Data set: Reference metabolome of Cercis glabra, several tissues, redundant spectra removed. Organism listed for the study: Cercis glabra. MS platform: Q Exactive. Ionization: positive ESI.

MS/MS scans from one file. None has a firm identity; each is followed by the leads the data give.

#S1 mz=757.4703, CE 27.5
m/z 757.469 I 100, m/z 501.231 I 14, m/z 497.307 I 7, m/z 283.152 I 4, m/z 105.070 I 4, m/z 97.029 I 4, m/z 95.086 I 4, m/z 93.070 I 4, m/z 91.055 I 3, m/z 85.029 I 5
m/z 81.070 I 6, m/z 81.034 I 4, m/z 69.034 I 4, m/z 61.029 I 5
Fragment formulas: 501.231 C22H38NaO11+, 497.307 C25H46NaO8+, 93.070 C7H9+, 85.029 C4H5O2+, 81.070 C6H9+, 61.029 C2H5O2+. C38H70NaO13+; most likely C38H70O13 as [M+Na]+. No structure assigned.

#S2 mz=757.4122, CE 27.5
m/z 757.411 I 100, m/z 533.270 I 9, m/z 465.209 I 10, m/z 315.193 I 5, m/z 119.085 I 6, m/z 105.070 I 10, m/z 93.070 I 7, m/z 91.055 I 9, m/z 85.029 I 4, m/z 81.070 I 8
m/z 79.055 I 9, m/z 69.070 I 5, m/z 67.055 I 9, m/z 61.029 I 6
Fragments with one fitting formula: 105.070 C8H9+, 91.055 C7H7+, 67.055 C5H7+. Candidate ion formulas, none certain: C37H61N2O14+ 0.25; C40H62NaO12+ 0.18.

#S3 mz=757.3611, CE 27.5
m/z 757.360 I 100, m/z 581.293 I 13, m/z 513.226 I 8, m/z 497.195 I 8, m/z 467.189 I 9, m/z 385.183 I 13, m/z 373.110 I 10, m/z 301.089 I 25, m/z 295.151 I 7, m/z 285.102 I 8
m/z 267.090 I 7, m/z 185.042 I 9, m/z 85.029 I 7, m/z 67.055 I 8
Fragments with one fitting formula: 85.029 C4H5O2+.

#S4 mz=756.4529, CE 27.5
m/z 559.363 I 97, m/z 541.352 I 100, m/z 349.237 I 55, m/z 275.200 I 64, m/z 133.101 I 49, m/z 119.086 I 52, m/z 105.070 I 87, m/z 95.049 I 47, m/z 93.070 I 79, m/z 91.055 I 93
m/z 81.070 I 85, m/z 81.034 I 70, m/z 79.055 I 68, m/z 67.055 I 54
Candidate ion formulas, none certain: C39H66NO13+ 0.64. Assuming C39H66NO13+: assigned ions: 559.363 C33H51O7+, 105.070 C8H9+, 91.055 C7H7+.

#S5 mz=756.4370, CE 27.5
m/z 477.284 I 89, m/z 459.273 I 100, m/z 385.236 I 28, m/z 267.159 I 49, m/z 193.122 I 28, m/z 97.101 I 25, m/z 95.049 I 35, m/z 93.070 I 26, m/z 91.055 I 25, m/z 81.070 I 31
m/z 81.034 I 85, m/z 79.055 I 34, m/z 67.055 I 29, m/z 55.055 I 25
Fragments with one fitting formula: 95.049 C6H7O+, 81.034 C5H5O+, 79.055 C6H7+.

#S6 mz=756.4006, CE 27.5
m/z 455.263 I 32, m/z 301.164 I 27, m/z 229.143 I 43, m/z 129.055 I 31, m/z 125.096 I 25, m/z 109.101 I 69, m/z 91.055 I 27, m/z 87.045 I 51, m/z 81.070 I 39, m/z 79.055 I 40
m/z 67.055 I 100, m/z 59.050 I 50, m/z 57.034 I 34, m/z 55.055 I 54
Fragments with one fitting formula: 109.101 C8H13+, 87.045 C4H7O2+, 67.055 C5H7+.

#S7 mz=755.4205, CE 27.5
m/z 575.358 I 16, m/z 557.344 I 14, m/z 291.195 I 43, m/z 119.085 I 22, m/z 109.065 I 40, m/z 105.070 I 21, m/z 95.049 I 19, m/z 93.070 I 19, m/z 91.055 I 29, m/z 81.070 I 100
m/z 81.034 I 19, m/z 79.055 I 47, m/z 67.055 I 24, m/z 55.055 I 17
Precursor loses C6H12O6 to 575.358. Best ion formula, uncertain: C39H63O14+.

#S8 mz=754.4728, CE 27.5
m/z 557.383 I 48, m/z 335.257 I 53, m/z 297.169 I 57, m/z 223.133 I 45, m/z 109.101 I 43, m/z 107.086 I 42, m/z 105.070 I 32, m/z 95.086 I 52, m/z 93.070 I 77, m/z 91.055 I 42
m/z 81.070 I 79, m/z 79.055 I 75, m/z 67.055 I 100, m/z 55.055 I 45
Fragments with one fitting formula: 93.070 C7H9+, 81.070 C6H9+, 67.055 C5H7+. Candidate ion formulas, none certain: C40H68NO12+ 0.52.

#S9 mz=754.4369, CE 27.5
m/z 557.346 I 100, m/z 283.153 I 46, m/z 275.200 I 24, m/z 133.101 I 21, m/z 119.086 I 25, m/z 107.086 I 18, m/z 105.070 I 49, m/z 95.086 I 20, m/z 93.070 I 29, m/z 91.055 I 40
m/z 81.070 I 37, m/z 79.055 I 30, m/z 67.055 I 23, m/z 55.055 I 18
C39H64NO13+; most likely C39H60O13 as [M+NH4]+. No structure assigned.

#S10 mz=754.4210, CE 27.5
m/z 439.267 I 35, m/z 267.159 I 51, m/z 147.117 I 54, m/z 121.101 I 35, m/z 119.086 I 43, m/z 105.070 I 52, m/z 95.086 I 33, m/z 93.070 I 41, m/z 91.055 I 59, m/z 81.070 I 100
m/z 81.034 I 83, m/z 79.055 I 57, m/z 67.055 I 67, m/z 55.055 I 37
Fragments with one fitting formula: 81.070 C6H9+, 81.034 C5H5O+, 67.055 C5H7+. Candidate ion formulas, none certain: C35H64NO16+ 0.62. The first would be C35H60O16 as [M+NH4]+.

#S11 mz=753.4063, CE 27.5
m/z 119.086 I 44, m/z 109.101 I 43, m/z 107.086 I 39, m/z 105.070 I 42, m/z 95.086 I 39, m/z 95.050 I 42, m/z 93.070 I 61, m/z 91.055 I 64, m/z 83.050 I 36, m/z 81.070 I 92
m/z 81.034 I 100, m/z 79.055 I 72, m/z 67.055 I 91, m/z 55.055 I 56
Fragments with one fitting formula: 81.070 C6H9+, 81.034 C5H5O+, 67.055 C5H7+. Candidate ion formulas, none certain: C39H61O14+ 0.50. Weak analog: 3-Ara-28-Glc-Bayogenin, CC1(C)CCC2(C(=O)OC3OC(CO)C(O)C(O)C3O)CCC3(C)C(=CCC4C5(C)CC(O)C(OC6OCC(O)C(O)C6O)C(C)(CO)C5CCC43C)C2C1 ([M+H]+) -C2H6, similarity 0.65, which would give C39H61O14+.

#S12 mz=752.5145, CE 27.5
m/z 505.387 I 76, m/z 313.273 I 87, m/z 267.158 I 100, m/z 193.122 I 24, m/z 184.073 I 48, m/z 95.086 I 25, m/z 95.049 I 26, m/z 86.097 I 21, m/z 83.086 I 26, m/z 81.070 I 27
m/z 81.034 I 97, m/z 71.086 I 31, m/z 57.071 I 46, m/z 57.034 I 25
Fragments with one fitting formula: 81.034 C5H5O+, 71.086 C5H11+, 57.071 C4H9+. Candidate ion formulas, none certain: C42H76NO6P2+ 0.32.

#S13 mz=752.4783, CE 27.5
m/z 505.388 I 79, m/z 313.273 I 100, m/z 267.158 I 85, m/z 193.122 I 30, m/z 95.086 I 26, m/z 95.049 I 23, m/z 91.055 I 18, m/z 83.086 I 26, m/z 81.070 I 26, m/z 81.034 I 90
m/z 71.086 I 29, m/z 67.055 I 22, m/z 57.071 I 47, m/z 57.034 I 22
Fragments with one fitting formula: 81.034 C5H5O+, 71.086 C5H11+, 57.071 C4H9+.

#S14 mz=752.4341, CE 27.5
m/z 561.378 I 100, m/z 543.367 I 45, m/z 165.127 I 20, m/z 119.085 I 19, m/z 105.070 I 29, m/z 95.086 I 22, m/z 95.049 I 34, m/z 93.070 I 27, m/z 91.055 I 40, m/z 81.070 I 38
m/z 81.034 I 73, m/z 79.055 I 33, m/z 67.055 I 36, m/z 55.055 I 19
Fragments with one fitting formula: 91.055 C7H7+, 81.070 C6H9+, 81.034 C5H5O+. Candidate ion formulas, none certain: C36H67NO13P+ 0.19.

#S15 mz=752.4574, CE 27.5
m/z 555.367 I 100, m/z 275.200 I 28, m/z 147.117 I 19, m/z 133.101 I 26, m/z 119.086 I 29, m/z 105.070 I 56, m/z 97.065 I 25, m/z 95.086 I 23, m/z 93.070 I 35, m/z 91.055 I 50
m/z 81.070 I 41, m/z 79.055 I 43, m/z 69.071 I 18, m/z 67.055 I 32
Best ion formula, uncertain: C40H66NO12+.

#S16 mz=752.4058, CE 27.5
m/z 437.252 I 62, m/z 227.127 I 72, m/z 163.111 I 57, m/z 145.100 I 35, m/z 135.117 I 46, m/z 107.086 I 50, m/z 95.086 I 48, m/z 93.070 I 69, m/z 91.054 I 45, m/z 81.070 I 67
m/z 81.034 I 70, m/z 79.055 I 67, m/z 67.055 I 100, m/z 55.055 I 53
Fragments with one fitting formula: 93.070 C7H9+, 81.034 C5H5O+, 67.055 C5H7+.

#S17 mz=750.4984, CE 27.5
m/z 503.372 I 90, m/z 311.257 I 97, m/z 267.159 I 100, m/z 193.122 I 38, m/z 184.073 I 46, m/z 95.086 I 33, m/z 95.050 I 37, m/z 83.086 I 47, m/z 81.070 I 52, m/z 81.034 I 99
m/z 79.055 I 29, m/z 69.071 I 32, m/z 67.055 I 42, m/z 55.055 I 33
Fragments with one fitting formula: 83.086 C6H11+, 81.070 C6H9+, 81.034 C5H5O+.

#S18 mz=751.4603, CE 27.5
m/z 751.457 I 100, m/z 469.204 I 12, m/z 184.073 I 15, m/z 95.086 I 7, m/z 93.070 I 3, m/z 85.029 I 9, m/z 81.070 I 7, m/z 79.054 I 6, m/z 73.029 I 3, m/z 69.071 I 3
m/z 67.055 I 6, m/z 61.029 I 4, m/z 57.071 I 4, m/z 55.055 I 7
Fragments with one fitting formula: 95.086 C7H11+, 85.029 C4H5O2+, 55.055 C4H7+.

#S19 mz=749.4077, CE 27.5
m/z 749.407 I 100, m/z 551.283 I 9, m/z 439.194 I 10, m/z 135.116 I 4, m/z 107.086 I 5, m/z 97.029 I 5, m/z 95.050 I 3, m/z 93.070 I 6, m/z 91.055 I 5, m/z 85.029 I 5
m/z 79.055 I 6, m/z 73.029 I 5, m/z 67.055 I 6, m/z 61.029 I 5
Best ion formula, uncertain: C38H62NaO13+.

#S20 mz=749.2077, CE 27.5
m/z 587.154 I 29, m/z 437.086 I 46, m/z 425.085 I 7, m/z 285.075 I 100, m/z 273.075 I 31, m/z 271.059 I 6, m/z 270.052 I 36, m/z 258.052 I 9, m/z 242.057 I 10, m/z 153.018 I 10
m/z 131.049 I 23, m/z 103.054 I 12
Precursor loses C6H10O5 to 587.154. Candidate ion formulas, none certain: C38H37O16+ 0.75. The first would be C38H36O16 as [M+H]+. Assuming C38H37O16+: main product ions: 437.086 C23H17O9+, 285.075 C16H13O5+, 273.075 C15H13O5+.

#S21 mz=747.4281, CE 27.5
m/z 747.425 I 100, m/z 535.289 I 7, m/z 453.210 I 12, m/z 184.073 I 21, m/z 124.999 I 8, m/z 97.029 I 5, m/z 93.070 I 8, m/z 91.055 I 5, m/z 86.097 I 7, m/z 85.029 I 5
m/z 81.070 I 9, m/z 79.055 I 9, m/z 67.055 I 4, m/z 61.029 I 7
Fragments with one fitting formula: 93.070 C7H9+, 81.070 C6H9+, 79.055 C6H7+.

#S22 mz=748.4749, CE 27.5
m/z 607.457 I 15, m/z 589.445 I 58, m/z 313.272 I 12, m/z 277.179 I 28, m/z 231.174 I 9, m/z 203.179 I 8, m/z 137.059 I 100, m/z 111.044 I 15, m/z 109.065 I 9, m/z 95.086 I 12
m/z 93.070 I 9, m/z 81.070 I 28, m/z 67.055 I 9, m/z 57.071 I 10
Precursor loses C2H8NO4P to 607.457. Main product ions: 589.445 C36H61O6+, 137.059 C8H9O2+, 81.070 C6H9+. Best ion formula, uncertain: C38H71NO11P+.

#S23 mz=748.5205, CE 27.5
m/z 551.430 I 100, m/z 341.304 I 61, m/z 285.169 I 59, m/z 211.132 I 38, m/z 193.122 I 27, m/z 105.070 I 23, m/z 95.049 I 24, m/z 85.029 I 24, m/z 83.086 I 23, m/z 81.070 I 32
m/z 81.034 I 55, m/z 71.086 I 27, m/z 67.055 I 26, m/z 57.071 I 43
Candidate ion formulas, none certain: C39H74NO12+ 0.51. Assuming C39H74NO12+: fragment formulas: 551.430 C33H59O6+, 341.304 C21H41O3+, 285.169 C15H25O5+, 211.132 C12H19O3+, 81.034 C5H5O+, 57.071 C4H9+.

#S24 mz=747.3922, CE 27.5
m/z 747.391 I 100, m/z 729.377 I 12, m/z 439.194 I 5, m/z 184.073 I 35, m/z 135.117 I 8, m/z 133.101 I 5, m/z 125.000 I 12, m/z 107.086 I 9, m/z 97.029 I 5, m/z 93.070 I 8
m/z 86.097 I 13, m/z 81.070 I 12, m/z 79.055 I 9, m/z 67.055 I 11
Fragments with one fitting formula: 86.097 C5H12N+, 81.070 C6H9+, 67.055 C5H7+.

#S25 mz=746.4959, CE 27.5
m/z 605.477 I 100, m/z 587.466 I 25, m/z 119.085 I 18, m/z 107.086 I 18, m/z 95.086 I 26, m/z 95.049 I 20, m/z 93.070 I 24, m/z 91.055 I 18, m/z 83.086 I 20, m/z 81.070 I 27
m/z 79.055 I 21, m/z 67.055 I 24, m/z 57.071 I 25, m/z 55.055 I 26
Precursor loses C2H8NO4P to 605.477. Best ion formula, uncertain: C39H73NO10P+.

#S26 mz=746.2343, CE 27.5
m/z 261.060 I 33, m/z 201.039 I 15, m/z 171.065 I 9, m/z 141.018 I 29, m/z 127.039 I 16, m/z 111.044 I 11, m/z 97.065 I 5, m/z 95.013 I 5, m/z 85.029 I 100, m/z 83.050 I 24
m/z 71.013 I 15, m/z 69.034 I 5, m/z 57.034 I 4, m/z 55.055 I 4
Candidate ion formulas, none certain: C28H44NO22+ 0.84. Assuming C28H44NO22+: fragments: 261.060 C10H13O8+, 141.018 C6H5O4+, 127.039 C6H7O3+, 85.029 C4H5O2+, 83.050 C5H7O+, 71.013 C3H3O2+.

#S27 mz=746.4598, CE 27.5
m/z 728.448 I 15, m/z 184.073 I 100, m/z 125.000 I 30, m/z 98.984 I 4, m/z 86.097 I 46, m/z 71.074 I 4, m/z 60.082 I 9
Fragment formulas: 728.448 C38H67NO10P+, 184.073 C5H15NO4P+, 125.000 C2H6O4P+, 86.097 C5H12N+, 60.082 C3H10N+. A weak lead: PC 30:4;O3, C38H68NO11P, [M+H]+.

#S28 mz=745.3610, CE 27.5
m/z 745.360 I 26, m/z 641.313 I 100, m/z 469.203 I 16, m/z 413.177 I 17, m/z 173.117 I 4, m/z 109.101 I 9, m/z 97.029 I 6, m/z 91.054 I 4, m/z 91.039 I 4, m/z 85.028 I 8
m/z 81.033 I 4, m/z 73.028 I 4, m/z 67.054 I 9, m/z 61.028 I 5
Fragments with one fitting formula: 109.101 C8H13+, 85.028 C4H5O2+, 67.054 C5H7+. Candidate ion formulas, none certain: C34H58NaO16+ 0.38.

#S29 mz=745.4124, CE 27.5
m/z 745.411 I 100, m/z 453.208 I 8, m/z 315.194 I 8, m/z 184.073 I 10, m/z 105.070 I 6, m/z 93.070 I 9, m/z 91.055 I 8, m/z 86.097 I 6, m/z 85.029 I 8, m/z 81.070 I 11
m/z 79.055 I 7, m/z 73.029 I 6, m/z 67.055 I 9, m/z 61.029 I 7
Fragments with one fitting formula: 93.070 C7H9+, 81.070 C6H9+, 67.055 C5H7+.
